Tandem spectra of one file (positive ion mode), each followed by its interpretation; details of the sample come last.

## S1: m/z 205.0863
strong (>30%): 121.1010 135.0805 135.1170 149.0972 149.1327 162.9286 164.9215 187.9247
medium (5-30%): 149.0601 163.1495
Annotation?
Ion formula probably C12H13O3+. This spectrum alone may not be enough to confirm it. Elutes at 21.3 min.

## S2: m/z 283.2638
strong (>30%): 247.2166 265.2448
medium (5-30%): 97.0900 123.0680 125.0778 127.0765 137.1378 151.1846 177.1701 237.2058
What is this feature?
The ion is C18H35O2+. A better scan would help confirm this. Some main peaks are unassigned, so the spectrum may be mixed. Elutes at 21.5 min.

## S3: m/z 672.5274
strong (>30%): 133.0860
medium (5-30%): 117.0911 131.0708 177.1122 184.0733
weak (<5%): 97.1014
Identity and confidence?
Tentatively CCCCCCCCCCCCCCOCCOCCOCCOCCOCCOCCOCCOCCOCCOCCO or a related isomer (C34H70O11, [M+NH4]+). Likely class: Organooxygen compounds. Confidence 0.52. Elutes at 21.5 min.
Ranked candidates for C34H70O11 [M+NH4]+: 39% CCCCCCCCCCCCCCOCCOCCOCCOCCOCCOCCOCCOCCOCCOCCO; 61% not listed

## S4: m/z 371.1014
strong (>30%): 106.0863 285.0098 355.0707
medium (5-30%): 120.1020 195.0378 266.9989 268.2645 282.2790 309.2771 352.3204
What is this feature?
Reads as siloxane background ion. Confidence 0.95. Elutes at 21.6 min.

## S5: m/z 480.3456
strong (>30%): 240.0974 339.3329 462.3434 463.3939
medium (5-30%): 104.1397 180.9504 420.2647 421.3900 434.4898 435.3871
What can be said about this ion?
The ion is C24H51NO6P+. A better scan would help confirm this. Some main peaks are unassigned, so the spectrum may be mixed. Elutes at 21.8 min.

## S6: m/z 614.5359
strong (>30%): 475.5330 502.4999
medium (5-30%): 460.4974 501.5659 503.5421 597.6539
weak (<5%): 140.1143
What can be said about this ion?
Ion formula probably C36H72NO6+. A better scan would help confirm this. Confidence 0.62. Elutes at 21.8 min.

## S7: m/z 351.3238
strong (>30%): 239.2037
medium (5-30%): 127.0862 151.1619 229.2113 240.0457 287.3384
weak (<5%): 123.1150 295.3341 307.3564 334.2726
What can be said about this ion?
Ion formula probably C19H39N6+. A better scan would help confirm this. Some main peaks are unassigned, so the spectrum may be mixed. Elutes at 21.9 min.

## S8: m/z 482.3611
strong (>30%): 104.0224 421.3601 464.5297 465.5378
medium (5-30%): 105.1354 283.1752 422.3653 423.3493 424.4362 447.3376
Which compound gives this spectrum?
The ion is C24H53NO6P+. A better scan would help confirm this. Some main peaks are unassigned, so the spectrum may be mixed. Elutes at 21.9 min.

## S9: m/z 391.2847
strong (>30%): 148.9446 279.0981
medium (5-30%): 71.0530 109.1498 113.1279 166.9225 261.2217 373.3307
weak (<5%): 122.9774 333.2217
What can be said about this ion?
Ion formula probably C24H39O4+. Some main peaks are unassigned, so the spectrum may be mixed. Elutes at 21.9 min.

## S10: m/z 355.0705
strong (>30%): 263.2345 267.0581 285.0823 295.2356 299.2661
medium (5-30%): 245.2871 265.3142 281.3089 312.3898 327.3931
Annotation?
Reads as siloxane background ion. A better scan would help confirm this. Confidence 0.93. Elutes at 21.9 min.

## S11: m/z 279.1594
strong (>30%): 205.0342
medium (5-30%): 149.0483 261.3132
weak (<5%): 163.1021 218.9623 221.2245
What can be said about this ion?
The ion is C16H23O4+. A better scan would help confirm this. Some main peaks are unassigned, so the spectrum may be mixed. Elutes at 22.0 min.

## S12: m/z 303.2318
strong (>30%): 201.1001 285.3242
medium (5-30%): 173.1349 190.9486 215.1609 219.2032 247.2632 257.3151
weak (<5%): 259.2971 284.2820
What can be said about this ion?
The ion is C20H31O2+. A better scan would help confirm this. Some main peaks are unassigned, so the spectrum may be mixed. Elutes at 22.0 min.

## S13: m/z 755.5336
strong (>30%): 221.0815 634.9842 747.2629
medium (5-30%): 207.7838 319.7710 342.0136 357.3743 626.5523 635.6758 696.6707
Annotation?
Ion formula probably C41H76N2O8P+. A better scan would help confirm this. Some main peaks are unassigned, so the spectrum may be mixed. Elutes at 22.0 min.

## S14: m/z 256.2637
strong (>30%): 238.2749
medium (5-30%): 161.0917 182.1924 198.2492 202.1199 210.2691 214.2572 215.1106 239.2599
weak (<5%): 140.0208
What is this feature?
Ion formula probably C16H34NO+. A better scan would help confirm this. Some main peaks are unassigned, so the spectrum may be mixed. Elutes at 22.1 min.

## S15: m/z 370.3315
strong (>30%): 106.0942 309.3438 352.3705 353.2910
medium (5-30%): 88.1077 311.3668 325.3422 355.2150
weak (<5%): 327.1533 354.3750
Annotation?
Ion formula probably C22H44NO3+. Some main peaks are unassigned, so the spectrum may be mixed. Elutes at 22.1 min.

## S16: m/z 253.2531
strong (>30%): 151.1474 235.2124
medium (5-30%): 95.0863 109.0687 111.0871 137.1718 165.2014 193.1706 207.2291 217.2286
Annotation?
The ion is C17H33O+. A better scan would help confirm this. Some main peaks are unassigned, so the spectrum may be mixed. Elutes at 22.2 min.

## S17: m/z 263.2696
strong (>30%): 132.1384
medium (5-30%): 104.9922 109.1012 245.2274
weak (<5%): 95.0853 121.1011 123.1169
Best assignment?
Ion formula probably C14H35N2O2+. Confidence 0.74. Elutes at 22.2 min.

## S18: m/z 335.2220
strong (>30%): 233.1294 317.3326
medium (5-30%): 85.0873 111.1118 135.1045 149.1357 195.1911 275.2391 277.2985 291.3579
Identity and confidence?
The ion is C20H31O4+. A better scan would help confirm this. Some main peaks are unassigned, so the spectrum may be mixed. Elutes at 22.2 min.

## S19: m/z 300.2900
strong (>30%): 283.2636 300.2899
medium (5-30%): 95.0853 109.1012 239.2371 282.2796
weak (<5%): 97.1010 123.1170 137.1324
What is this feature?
Precursor loses NH3 to 283.2636, H2O to 282.2796. [M+H]+ of C18H37NO2; probably Palmitoylethanolamide, CCCCCCCCCCCCCCCC(=O)NCCO or a near isomer. Likely class: Organonitrogen compounds. Confidence 0.75. Elutes at 22.3 min.
Ranked candidates for C18H37NO2 [M+H]+: 75% Palmitoylethanolamide, CCCCCCCCCCCCCCCC(=O)NCCO; 4% 2-aminoethyl hexadecanoate, CCCCCCCCCCCCCCCC(=O)OCCN; 21% not listed

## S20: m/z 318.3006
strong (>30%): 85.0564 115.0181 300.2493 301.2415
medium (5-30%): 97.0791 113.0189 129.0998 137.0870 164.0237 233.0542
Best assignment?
Ion formula probably C18H40NO3+. Some main peaks are unassigned, so the spectrum may be mixed. Elutes at 22.3 min.

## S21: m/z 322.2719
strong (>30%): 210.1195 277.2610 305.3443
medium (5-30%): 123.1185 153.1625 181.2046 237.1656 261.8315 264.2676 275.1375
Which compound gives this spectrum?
The ion is C18H37NNaO2+. This ion alone may not settle the call. Some main peaks are unassigned, so the spectrum may be mixed. Elutes at 22.3 min.

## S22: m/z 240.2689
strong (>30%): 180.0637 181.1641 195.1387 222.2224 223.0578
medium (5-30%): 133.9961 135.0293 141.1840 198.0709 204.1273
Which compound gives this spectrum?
Ion formula probably C16H34N+. Some main peaks are unassigned, so the spectrum may be mixed. Elutes at 22.4 min.

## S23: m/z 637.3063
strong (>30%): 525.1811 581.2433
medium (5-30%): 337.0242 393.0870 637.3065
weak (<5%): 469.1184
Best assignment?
Precursor loses C4H8 to 581.2433. Ranked ion formulas (unconfirmed): C29H49O15+ (score 0.84, explains 92%). Top candidate: [M+H]+ of C29H48O15. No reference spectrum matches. Elutes at 22.4 min.

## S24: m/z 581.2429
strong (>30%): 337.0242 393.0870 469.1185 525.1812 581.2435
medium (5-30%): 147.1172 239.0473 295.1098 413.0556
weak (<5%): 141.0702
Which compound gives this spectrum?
Precursor loses C4H8 to 525.1812. Small ions: 147.1172 C11H15+. No formula scored well. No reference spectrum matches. Elutes at 22.6 min.

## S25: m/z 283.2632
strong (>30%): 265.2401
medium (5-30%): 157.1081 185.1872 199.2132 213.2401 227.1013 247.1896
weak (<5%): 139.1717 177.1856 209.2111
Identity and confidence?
Ion formula probably C18H35O2+. A better scan would help confirm this. Some main peaks are unassigned, so the spectrum may be mixed. Elutes at 22.8 min.

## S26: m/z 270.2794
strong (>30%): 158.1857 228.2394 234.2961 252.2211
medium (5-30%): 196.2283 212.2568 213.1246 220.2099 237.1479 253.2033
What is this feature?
Ion formula probably C17H36NO+. Some main peaks are unassigned, so the spectrum may be mixed. Elutes at 22.8 min.

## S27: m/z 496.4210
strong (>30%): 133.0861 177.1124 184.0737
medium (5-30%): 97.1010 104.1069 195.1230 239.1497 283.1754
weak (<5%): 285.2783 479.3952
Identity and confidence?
Small ions: 133.0861 C6H13O3+, 104.1069 C5H14NO+, 97.1010 C7H13+. No formula scored well. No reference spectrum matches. Elutes at 22.9 min.

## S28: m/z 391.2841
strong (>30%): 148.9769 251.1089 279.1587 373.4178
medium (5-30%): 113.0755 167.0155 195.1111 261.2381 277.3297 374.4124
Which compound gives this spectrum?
Ion formula probably C24H39O4+. Some main peaks are unassigned, so the spectrum may be mixed. Elutes at 22.9 min.

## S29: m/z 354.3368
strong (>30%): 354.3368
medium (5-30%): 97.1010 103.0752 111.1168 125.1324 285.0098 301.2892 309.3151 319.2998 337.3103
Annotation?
Precursor loses NH3 to 337.3103, H2O + NH3 to 319.2998, CH3NO to 309.3151. Ion formula probably C22H44NO2+. Confidence 0.90. Elutes at 23.0 min.

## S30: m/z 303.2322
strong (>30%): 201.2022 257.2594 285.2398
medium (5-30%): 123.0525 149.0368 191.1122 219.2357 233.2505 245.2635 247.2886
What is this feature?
The ion is C20H31O2+. A better scan would help confirm this. Some main peaks are unassigned, so the spectrum may be mixed. Elutes at 23.0 min.

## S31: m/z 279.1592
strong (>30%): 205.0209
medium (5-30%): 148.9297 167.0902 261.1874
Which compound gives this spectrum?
The ion is C16H23O4+. A better scan would help confirm this. Some main peaks are unassigned, so the spectrum may be mixed. Elutes at 23.1 min.

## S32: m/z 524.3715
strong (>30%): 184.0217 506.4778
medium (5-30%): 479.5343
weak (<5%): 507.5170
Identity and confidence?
The ion is C26H55NO7P+. A better scan would help confirm this. Some main peaks are unassigned, so the spectrum may be mixed. Elutes at 23.1 min.

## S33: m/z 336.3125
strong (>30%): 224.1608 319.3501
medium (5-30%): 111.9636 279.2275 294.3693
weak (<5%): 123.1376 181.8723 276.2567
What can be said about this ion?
Ion formula probably C19H38N5+. A better scan would help confirm this. Some main peaks are unassigned, so the spectrum may be mixed. Elutes at 23.2 min.

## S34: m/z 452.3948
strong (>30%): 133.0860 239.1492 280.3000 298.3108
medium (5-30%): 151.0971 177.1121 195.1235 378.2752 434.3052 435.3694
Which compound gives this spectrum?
Ion formula probably C24H54NO6+. Likely class: Organooxygen compounds. Confidence 0.90. Elutes at 23.2 min.

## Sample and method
Species: Homo sapiens
Instrument: LTQ Orbitrap Velos
Study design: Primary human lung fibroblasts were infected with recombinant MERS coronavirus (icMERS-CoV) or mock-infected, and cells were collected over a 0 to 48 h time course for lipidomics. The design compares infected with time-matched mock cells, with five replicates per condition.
Run details: treatment: mock infection (no virus); method: lipidomics LC-MS/MS, positive mode, HSS T3, LTQ Orbitrap Velos; material: primary lung fibroblasts; time: 0 h
Data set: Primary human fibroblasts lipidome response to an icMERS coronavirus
